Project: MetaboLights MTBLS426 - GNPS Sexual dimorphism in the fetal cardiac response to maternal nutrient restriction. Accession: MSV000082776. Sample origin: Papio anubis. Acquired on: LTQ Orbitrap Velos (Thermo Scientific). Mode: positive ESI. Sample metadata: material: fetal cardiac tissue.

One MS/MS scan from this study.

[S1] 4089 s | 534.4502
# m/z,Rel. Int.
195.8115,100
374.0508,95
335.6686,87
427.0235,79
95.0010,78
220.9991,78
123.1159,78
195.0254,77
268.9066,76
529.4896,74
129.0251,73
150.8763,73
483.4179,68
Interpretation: Tentative composition C33H60NO4+. This ion alone may not settle the call.
